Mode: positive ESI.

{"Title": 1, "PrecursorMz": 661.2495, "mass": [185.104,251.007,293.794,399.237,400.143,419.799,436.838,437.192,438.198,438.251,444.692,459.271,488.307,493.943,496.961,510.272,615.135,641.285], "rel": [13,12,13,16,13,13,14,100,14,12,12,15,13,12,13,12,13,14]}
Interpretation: Formula: undetermined. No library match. tR 4.8 min.

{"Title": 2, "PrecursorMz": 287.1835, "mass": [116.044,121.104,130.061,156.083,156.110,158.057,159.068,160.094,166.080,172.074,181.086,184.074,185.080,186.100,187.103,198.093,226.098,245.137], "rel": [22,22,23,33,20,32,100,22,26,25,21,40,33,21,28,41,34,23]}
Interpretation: Losses from the precursor: C3H6 to 245.137. Formula: undetermined. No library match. tR 6.1 min.

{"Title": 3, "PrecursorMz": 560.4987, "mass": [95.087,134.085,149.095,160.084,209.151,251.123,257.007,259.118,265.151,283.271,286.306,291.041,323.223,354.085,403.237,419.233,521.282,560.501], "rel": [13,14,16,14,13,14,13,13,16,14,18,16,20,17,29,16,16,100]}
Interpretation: Best ion formula, uncertain: C34H67NNaO3+. This ion alone may not settle the call. Some main peaks are unassigned, so the spectrum may be mixed. tR 7.7 min.

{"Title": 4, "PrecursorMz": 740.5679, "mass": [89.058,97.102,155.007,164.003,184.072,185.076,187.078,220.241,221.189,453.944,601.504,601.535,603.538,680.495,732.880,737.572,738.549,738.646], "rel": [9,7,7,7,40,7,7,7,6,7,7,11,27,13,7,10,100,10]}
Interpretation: Low-mass fragments fit 97.102 C7H13+. Formula: undetermined. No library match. tR 10.9 min.

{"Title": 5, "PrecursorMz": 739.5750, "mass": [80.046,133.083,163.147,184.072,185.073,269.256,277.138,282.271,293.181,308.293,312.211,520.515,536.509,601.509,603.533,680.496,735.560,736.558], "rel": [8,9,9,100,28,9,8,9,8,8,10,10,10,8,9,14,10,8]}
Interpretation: Best ion formula, uncertain: C42H80N2O6P+. Confidence 0.69. tR 11.0 min.
Assigned peaks: m/z 184.072 C5H15NO4P+; m/z 308.293 C20H38NO+

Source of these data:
Species named by the depositors: Pseudomonas aeruginosa group
Acquired on: maXis
Material: sputum culture in artificial CF medium
Setting: pH 7
Health: cystic fibrosis
Study: WinCF pH Experiments
Keywords: cystic fibrosis
